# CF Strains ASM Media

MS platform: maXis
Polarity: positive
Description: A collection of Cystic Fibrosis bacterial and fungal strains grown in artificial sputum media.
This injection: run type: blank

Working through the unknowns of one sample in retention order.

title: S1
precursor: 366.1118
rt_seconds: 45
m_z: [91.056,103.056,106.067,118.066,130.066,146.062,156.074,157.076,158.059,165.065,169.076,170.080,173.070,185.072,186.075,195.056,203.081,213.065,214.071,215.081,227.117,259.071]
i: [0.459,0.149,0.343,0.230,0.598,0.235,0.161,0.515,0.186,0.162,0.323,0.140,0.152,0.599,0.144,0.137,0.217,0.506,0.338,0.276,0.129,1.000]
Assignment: Tentative composition C16H20N3O5S+. (p = 0.54).
Peak formulas, by exact mass: 106.067: C4H12NS+ | 118.066: C8H8N+ | 130.066: C9H8N+ | 146.062: C6H12NOS+ | 157.076: C10H9N2+ | 158.059: C10H8NO+ | 165.065: C8H9N2O2+ | 169.076: C11H9N2+ | 173.070: C10H9N2O+ | 185.072: C11H9N2O+ | 195.056: C12H7N2O+ | 203.081: C11H11N2O2+ | 213.065: C12H9N2O2+ | 214.071: C9H12NO5+ | 215.081: C12H11N2O2+ | 227.117: C14H15N2O+ | 259.071: C13H11N2O4+
Candidates for C16H19N3O5S [M+H]+, with the chance of each: 0.07 CC1(C)C(C(=O)O)N2C(=O)C(NC(=O)C(N)c3ccccc3)C2S1=O | 0.05 COC(=O)C(NC=O)C(SCC(N)C(=O)O)c1c[nH]c2ccccc12 (in silico) | 0.88 other

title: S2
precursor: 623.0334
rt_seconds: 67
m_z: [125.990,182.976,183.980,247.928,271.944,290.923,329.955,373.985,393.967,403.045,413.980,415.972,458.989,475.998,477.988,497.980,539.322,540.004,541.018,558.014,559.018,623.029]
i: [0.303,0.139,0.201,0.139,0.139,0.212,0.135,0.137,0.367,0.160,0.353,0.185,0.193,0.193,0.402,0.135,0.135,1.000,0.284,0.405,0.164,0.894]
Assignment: Unassigned.

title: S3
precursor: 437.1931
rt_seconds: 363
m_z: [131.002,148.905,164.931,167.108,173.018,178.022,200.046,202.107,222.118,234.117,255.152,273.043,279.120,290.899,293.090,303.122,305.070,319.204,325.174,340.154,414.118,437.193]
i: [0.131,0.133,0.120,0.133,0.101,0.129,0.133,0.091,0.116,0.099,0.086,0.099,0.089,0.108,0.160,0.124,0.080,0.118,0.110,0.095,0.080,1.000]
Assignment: Tentative composition C24H30NaO6+. A better scan would help confirm this.

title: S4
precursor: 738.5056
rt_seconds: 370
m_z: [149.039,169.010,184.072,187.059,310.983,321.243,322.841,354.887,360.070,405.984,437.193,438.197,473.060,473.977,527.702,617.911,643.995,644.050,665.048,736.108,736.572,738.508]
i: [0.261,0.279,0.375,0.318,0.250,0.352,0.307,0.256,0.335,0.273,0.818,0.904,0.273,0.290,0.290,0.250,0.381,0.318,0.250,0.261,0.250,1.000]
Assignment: Tentative composition C41H73NO8P+. A better scan would help confirm this.

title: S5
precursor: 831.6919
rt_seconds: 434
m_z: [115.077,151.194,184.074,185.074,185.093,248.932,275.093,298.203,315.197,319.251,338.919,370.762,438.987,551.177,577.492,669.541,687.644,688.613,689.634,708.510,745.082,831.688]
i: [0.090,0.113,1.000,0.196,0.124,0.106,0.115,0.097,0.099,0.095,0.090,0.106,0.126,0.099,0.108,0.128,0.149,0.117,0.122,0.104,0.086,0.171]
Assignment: Tentative composition C47H96N2O7P+.
Peak formulas, by exact mass: 184.074: C5H15NO4P+ | 298.203: C16H28NO4+ | 831.688: C47H96N2O7P+ precursor

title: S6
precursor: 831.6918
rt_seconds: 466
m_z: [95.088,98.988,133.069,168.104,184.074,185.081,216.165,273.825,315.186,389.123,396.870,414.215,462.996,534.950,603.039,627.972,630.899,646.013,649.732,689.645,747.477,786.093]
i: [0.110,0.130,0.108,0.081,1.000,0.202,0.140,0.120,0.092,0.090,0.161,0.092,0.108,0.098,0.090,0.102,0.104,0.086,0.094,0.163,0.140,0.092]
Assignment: A weak lead: SM 42:1;O3, C47H95N2O7P, [M+H]+. A better scan would help confirm this. (p = 0.69).
Peak formulas, by exact mass: 184.074: C5H15NO4P+ | 185.081: C9H13O4+ | 649.732: C44H93N2+

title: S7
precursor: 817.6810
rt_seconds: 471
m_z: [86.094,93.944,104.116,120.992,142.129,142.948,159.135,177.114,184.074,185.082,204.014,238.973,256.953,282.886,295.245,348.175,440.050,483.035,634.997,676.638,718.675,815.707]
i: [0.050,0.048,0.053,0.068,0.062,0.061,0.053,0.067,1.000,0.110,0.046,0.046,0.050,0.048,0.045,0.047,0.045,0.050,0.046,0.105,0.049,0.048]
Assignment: Ion C46H94N2O7P+, likely [M+NH4]+ of C46H90NO7P; structure open. Class: Glycerophospholipids. (p = 0.74).
Peak formulas, by exact mass: 184.074: C5H15NO4P+ | 185.082: C9H13O4+ | 676.638: C40H87NO4P+ | 718.675: C46H88NO4+ (loss of H6NO3P)

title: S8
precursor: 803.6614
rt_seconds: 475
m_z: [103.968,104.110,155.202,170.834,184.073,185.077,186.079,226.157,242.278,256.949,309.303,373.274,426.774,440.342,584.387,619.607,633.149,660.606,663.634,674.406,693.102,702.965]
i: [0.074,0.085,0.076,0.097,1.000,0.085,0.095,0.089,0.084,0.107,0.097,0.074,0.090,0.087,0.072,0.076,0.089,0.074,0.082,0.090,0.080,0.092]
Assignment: A weak lead: SM 40:0;O4, C45H93N2O8P, [M+H-H2O]+. (p = 0.57).
Peak formulas, by exact mass: 184.073: C5H15NO4P+ | 226.157: C9H25NO3P+ | 660.606: C39H83NO4P+
